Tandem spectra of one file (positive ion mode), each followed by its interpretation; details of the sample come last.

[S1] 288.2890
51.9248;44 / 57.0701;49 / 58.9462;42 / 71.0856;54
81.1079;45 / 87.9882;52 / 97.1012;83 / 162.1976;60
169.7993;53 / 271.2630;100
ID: A weak lead: FA 17:0, C17H34O2, [M+NH4]+. RT 40.6 min.

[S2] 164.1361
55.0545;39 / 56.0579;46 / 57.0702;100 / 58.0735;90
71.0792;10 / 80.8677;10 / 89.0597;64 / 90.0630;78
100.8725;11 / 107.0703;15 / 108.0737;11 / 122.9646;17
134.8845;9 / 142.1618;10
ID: Precursor loses C4H8 to 108.0737. No formula scored well. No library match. RT 40.5 min.

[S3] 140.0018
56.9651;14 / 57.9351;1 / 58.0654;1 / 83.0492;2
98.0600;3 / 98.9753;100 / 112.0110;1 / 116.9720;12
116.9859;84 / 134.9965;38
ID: Likely inorganic or metal-containing ion. Confidence 0.80. RT 40.4 min.

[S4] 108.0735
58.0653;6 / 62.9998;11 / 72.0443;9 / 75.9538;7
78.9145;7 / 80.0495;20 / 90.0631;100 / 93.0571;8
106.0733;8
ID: Ion formula probably C4H11O3+. What was isolated is the M+1 isotope of that ion. RT 40.4 min.

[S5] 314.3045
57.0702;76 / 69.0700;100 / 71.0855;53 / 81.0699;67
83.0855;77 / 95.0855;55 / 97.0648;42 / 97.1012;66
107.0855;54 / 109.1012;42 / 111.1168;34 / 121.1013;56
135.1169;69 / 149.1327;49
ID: C19H40NO2+; most likely C19H36O2 as [M+NH4]+. No structure assigned. Confidence 0.72. RT 40.5 min.
Peaks:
- 57.0702 = C4H9+
- 69.0700 = C5H9+
- 71.0855 = C5H11+
- 81.0699 = C6H9+
- 83.0855 = C6H11+
- 95.0855 = C7H11+
- 97.0648 = C6H9O+
- 97.1012 = C7H13+
- 107.0855 = C8H11+
- 109.1012 = C8H13+
- 111.1168 = C8H15+
- 121.1013 = C9H13+
- 135.1169 = C10H15+
- 149.1327 = C11H17+

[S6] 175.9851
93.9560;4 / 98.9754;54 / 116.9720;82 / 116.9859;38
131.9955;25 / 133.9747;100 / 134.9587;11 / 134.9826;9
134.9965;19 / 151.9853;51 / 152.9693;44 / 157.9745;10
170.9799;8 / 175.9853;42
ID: Likely inorganic or metal-containing ion. Confidence 0.80. RT 40.3 min.

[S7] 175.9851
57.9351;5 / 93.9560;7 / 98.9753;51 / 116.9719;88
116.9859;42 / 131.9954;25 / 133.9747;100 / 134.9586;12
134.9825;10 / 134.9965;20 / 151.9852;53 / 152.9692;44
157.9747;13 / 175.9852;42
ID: Likely inorganic or metal-containing ion. Confidence 0.80. RT 40.5 min.

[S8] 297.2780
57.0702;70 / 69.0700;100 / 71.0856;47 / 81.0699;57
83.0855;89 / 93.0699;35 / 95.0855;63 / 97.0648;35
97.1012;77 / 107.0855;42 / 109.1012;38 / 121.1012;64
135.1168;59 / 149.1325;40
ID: A weak lead: FA 18:1 methyl ester, C19H36O2, [M+H]+. Confidence 0.65. RT 40.4 min.
Peaks:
- 57.0702 = C4H9+
- 69.0700 = C5H9+
- 71.0856 = C5H11+
- 81.0699 = C6H9+
- 83.0855 = C6H11+
- 93.0699 = C7H9+
- 95.0855 = C7H11+
- 97.0648 = C6H9O+
- 97.1012 = C7H13+
- 107.0855 = C8H11+
- 109.1012 = C8H13+
- 121.1012 = C9H13+
- 135.1168 = C10H15+
- 149.1325 = C11H17+

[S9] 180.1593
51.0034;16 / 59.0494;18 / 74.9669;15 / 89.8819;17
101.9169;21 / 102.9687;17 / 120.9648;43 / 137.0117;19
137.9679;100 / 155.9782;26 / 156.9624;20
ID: Likely inorganic or metal-containing ion. Confidence 0.80. RT 40.5 min.

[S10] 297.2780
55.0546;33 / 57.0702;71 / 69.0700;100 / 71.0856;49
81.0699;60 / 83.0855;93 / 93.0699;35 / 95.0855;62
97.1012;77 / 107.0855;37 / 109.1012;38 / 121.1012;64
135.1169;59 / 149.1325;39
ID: A weak lead: FA 18:1 methyl ester, C19H36O2, [M+H]+. Confidence 0.65. RT 40.5 min.
Peaks:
- 55.0546 = C4H7+
- 57.0702 = C4H9+
- 69.0700 = C5H9+
- 71.0856 = C5H11+
- 81.0699 = C6H9+
- 83.0855 = C6H11+
- 93.0699 = C7H9+
- 95.0855 = C7H11+
- 97.1012 = C7H13+
- 107.0855 = C8H11+
- 109.1012 = C8H13+
- 121.1012 = C9H13+
- 135.1169 = C10H15+
- 149.1325 = C11H17+

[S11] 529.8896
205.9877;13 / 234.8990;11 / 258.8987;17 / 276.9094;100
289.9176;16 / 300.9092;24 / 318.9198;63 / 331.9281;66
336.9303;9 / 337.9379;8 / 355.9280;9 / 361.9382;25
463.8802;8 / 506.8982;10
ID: Likely inorganic or metal-containing ion. Confidence 0.80. RT 40.4 min.

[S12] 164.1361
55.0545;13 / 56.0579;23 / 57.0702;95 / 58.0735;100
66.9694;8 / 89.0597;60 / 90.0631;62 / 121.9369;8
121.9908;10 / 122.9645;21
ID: No formula scored well. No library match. RT 40.4 min.

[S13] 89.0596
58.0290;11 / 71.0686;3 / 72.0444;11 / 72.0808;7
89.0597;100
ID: Ion formula probably C4H9O2+. Another ion of the same compound would help confirm this. RT 40.4 min.

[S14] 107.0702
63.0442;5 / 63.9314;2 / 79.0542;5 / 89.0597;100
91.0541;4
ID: [M+H]+ of C4H10O3, probably Diethylene glycol, OCCOCCO. Confidence 0.71. RT 40.4 min.
Candidates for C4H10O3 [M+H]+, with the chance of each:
- Diethylene glycol, OCCOCCO (0.71)
- none of these (0.29)
Peaks:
- 63.0442 = C2H7O2+ (loss of C2H4O)
- 89.0597 = C4H9O2+ (loss of H2O)

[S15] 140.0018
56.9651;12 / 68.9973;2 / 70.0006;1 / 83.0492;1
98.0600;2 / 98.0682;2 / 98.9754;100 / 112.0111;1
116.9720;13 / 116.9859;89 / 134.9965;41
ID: Likely inorganic or metal-containing ion. Confidence 0.80. RT 40.5 min.

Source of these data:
Species: Mus musculus
MS platform: Thermo Exactive Plus Orbitrap
Material: bone marrow-derived macrophages
Time: 9 h
Method: HILIC, positive mode
Genotype: wild type
Treatment: cystine starvation
Sample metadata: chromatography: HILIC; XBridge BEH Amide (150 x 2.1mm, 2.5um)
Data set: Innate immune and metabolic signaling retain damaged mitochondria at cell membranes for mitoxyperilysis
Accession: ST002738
